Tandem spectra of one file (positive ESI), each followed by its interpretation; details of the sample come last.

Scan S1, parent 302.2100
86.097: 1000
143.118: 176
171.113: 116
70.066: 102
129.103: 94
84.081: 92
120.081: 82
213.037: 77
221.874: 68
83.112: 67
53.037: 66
Fragments with one fitting formula: 129.103 C6H13N2O+, 120.081 C8H10N+, 86.097 C5H12N+, 84.081 C5H10N+, 70.066 C4H8N+. Formula candidates: C19H28NO2+ (score 0.22, explains 47%). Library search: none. Elutes at 163 s.

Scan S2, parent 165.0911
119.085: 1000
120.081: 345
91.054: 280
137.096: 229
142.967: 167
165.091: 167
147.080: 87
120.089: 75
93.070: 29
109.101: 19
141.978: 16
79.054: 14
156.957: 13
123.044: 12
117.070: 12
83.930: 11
Neutral losses: CO to 137.096, CH2O2 to 119.085. Fragments with one fitting formula: 137.096 C9H13O+, 120.081 C8H10N+, 119.085 C9H11+, 91.054 C7H7+. Formula: undetermined. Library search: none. Elutes at 164 s.

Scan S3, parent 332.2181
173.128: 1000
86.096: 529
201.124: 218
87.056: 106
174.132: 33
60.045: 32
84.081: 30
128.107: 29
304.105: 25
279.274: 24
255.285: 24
[M+H]+ of C15H29N3O5; a weak lead is Ser-Ile-Leu, CCC(C)C(NC(=O)C(N)CO)C(=O)NC(CC(C)C)C(=O)O or something close to it. Elutes at 165 s.
Annotated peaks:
- 201.124: C9H17N2O3+
- 173.128: C8H17N2O2+
- 87.056: C3H7N2O+
- 86.096: C5H12N+
Structure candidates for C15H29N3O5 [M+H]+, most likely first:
- Ser-Ile-Ile, CCC(C)C(NC(=O)C(NC(=O)C(N)CO)C(C)CC)C(=O)O (0.16)
- Ser-Ile-Leu, CCC(C)C(NC(=O)C(N)CO)C(=O)NC(CC(C)C)C(=O)O (0.10)
- Ser-Leu-Leu, CC(C)CC(NC(=O)C(CC(C)C)NC(=O)C(N)CO)C(=O)O (0.04)
- Ser-Leu-Ile, CCC(C)C(NC(=O)C(CC(C)C)NC(=O)C(N)CO)C(=O)O (0.04)
- something else (0.66)

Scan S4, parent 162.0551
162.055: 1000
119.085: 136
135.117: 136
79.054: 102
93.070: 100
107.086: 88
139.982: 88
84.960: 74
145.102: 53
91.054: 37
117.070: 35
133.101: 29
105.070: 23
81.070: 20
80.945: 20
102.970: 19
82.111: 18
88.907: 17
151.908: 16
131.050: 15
Tentative composition C9H8NO2+. Elutes at 168 s.

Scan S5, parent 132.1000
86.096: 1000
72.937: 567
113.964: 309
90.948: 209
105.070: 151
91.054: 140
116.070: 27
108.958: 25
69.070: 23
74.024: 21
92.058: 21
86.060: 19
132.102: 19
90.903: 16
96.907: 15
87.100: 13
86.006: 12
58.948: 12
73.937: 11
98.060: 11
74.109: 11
Ion C6H14NO2+, likely [M+H]+ of C6H13NO2; structure open. Much of the strong signal is not assigned to this ion. Elutes at 168 s.

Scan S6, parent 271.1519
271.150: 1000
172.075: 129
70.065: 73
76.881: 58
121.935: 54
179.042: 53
Tentative composition C17H20NO2+. The selected precursor is its M+1 isotope peak. Elutes at 168 s.

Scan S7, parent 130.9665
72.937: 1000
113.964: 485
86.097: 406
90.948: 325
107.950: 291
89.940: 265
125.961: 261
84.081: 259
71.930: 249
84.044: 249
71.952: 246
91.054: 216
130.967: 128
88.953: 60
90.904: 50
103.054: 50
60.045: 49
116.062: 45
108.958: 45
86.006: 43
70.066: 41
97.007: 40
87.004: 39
Probably not a sample metabolite as such: iron adduct ion, FeC2H5NO2+. Elutes at 170 s.

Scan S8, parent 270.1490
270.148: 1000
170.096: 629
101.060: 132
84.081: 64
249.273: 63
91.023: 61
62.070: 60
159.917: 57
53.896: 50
Ion C17H20NO2+, likely [M+H]+ of C17H19NO2; structure open. Elutes at 172 s.
Annotated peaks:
- 270.148: C17H20NO2+ precursor
- 170.096: C12H12N+
- 101.060: C5H9O2+
- 84.081: C5H10N+

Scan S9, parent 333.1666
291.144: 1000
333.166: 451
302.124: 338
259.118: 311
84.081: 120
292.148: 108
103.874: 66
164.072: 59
Neutral losses: CH5N to 302.124. Fragments with one fitting formula: 84.081 C5H10N+. Formula candidates: C15H29N2O2S2+ (score 0.25, explains 75%); C14H25N2O7+ (score 0.09, explains 75%). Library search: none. Elutes at 173 s.

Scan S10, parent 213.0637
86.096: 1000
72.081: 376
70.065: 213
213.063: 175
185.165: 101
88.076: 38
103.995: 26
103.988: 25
Tentative composition C10H10N2NaO2+. This ion alone may not settle the call. Much of the strong signal is not assigned to this ion. Elutes at 173 s.

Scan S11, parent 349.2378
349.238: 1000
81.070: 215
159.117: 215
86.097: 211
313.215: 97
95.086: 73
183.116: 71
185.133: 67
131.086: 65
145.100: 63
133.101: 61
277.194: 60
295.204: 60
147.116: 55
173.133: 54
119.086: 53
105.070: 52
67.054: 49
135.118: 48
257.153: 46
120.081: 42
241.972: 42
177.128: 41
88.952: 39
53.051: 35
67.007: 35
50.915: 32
Fragments with one fitting formula: 173.133 C13H17+, 159.117 C12H15+, 147.116 C11H15+, 135.118 C10H15+, 133.101 C10H13+, 131.086 C10H11+, 120.081 C8H10N+, 119.086 C9H11+, 105.070 C8H9+, 95.086 C7H11+, 86.097 C5H12N+, 81.070 C6H9+, 67.054 C5H7+. Formula candidates: C22H29N4+ (score 0.21, explains 86%). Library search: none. Elutes at 174 s.

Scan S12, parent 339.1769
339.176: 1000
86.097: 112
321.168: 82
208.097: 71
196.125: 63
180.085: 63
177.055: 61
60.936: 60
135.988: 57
[M+H]+ of C14H22N6O4; best candidate, uncertain: CNC(C(=O)OCCOCn1cnc2c(=O)[nH]c(N)nc21)C(C)C. Elutes at 176 s.
Annotated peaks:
- 339.176: C14H23N6O4+ precursor
- 321.168: C14H21N6O3+
- 208.097: C11H14NO3+
- 177.055: C10H9O3+
- 86.097: C5H12N+
Structure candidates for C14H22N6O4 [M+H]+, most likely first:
- CNC(C(=O)OCCOCn1cnc2c(=O)[nH]c(N)nc21)C(C)C (0.68)
- something else (0.32)

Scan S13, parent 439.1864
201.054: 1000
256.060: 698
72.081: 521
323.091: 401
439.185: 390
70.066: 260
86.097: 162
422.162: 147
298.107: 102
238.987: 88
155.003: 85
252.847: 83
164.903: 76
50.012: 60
Ion C24H27N2O6+, likely [M+H]+ of C24H26N2O6; structure open. Elutes at 179 s.
Annotated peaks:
- 439.185: C24H27N2O6+ precursor
- 422.162: C24H24NO6+
- 323.091: C19H15O5+
- 298.107: C17H16NO4+
- 256.060: C14H10NO4+
- 201.054: C12H9O3+
- 86.097: C5H12N+
- 72.081: C4H10N+
- 70.066: C4H8N+

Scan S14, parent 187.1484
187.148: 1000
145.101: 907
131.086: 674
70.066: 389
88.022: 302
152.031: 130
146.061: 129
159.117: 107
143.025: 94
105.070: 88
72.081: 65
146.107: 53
Neutral losses: C2H4 to 159.117, C3H6 to 145.101, C4H8 to 131.086. Fragments with one fitting formula: 159.117 C12H15+, 145.101 C11H13+, 131.086 C10H11+, 105.070 C8H9+. Formula: undetermined. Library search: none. Elutes at 179 s.

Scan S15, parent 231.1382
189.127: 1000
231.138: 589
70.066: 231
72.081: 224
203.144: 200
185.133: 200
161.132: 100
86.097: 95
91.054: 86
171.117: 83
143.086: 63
Neutral losses: CO to 203.144, C2H2O to 189.127, CH2O2 to 185.133. Fragments with one fitting formula: 171.117 C13H15+, 161.132 C12H17+, 91.054 C7H7+, 86.097 C5H12N+, 72.081 C4H10N+, 70.066 C4H8N+. Formula: undetermined. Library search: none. Elutes at 180 s.

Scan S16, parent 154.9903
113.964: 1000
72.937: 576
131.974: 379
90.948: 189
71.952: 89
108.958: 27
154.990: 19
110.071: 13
Reads as inorganic or metal-containing ion. Elutes at 181 s.

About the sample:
Organism: Rattus
Acquired on: Q Exactive
Preparation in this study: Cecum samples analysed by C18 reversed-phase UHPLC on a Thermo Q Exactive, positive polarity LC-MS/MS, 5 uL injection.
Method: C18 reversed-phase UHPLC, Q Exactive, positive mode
Material: cecum
Dataset: SEED - Rat Cecum
